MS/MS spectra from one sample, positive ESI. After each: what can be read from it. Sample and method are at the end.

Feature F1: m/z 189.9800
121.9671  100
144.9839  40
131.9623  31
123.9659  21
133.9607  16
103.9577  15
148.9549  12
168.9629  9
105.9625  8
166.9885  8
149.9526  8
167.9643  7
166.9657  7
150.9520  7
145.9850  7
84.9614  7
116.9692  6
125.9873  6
Reads as inorganic or metal-containing ion. (p = 0.65). Eluted at 890 s.

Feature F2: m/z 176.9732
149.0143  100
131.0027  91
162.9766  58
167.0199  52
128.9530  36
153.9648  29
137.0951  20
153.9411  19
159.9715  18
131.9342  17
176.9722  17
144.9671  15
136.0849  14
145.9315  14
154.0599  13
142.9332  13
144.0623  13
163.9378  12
Reads as inorganic or metal-containing ion. (p = 0.65). Eluted at 807 s.

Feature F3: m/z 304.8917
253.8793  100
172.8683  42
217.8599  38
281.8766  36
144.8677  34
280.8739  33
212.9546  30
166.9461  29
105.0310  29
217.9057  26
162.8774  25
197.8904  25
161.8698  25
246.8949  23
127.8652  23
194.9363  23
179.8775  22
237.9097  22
Reads as inorganic or metal-containing ion. (p = 0.65). Eluted at 829 s.

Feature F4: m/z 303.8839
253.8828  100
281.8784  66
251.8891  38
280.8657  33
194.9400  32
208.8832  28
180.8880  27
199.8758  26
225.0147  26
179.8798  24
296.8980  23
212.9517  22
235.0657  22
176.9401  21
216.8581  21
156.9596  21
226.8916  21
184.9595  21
Reads as inorganic or metal-containing ion. (p = 0.65). Eluted at 835 s.

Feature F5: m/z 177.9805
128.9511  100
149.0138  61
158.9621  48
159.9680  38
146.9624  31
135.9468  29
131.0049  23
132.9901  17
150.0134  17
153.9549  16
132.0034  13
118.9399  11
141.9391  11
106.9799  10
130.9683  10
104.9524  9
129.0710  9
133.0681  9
Reads as inorganic or metal-containing ion. (p = 0.65). Eluted at 872 s.

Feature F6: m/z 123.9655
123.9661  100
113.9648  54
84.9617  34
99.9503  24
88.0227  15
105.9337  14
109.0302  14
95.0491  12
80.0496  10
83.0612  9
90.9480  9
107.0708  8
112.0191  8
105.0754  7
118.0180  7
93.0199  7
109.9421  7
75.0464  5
Formula: undetermined. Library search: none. Eluted at 860 s.

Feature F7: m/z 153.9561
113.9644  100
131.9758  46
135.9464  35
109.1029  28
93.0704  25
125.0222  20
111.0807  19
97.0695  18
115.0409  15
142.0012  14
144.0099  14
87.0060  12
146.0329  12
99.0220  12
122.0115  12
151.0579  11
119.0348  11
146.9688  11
Neutral losses: H2O to 135.9464. Formula: undetermined. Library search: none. Eluted at 861 s.

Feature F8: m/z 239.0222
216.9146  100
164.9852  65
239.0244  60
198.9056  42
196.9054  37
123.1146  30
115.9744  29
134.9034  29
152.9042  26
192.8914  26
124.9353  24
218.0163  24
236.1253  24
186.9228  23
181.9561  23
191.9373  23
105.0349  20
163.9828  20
Reads as inorganic or metal-containing ion. (p = 0.65). Eluted at 890 s.

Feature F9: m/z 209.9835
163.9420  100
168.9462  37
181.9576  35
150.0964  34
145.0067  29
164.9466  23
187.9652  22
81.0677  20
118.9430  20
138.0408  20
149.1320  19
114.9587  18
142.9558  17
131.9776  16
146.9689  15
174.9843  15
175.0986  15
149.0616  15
Reads as inorganic or metal-containing ion. (p = 0.65). Eluted at 891 s.

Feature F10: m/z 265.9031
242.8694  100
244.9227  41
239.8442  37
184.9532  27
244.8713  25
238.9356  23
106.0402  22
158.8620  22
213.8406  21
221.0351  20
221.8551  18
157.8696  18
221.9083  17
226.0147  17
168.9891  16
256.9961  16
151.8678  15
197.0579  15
Reads as inorganic or metal-containing ion. (p = 0.65). Eluted at 824 s.

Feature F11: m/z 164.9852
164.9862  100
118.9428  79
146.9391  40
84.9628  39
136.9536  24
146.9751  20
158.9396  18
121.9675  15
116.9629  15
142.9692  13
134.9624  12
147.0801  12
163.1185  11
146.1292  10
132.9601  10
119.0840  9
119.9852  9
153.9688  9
Reads as inorganic or metal-containing ion. (p = 0.65). Eluted at 875 s.

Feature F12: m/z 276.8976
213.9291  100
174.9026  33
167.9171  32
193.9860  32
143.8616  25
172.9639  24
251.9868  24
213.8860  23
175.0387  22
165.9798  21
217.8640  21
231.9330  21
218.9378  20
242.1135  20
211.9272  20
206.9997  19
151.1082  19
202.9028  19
Reads as inorganic or metal-containing ion. (p = 0.65). Eluted at 813 s.

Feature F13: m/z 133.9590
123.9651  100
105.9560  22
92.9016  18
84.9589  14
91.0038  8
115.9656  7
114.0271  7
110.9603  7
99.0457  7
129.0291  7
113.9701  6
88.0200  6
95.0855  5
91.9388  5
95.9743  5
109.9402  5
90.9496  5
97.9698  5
Reads as inorganic or metal-containing ion. (p = 0.65). Eluted at 822 s.

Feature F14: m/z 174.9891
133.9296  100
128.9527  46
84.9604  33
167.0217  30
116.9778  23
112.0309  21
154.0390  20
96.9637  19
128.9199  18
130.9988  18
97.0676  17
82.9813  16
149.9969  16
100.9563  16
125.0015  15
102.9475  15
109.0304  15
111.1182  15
Formula: undetermined. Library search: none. Eluted at 877 s.

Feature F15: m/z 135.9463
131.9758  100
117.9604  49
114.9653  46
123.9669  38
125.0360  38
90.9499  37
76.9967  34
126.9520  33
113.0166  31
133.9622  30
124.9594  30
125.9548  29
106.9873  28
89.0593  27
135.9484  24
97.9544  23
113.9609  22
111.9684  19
Reads as inorganic or metal-containing ion. (p = 0.65). Eluted at 833 s.

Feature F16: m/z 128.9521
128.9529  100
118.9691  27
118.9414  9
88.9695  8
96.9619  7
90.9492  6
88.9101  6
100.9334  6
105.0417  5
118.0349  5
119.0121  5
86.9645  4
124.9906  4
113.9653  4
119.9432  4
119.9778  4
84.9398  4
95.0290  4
Reads as inorganic or metal-containing ion. (p = 0.65). Eluted at 804 s.

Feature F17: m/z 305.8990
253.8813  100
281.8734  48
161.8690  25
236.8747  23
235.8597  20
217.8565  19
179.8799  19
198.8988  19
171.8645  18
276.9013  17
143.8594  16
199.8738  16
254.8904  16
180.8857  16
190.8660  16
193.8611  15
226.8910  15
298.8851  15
Reads as inorganic or metal-containing ion. (p = 0.65). Eluted at 808 s.

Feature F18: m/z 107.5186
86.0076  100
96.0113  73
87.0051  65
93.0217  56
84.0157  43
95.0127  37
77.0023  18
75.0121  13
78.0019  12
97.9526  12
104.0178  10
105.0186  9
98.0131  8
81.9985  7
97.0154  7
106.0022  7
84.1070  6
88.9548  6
Formula: undetermined. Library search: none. Eluted at 804 s.

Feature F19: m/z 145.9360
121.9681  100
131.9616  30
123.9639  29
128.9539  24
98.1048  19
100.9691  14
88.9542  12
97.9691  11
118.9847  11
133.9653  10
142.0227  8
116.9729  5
Reads as inorganic or metal-containing ion. (p = 0.80). Eluted at 898 s.

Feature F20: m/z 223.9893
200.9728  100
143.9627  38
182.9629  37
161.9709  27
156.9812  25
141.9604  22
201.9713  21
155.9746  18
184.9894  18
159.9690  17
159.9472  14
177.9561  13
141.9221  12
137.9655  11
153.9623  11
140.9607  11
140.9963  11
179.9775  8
Reads as inorganic or metal-containing ion. (p = 0.65). Eluted at 795 s.

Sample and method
MS platform: maXis 4G
Run type: blank
Title: GF vs SPF murine portal peripheral blood
Tags: blood, mouse, bile acids, portal, peripheral, SPF
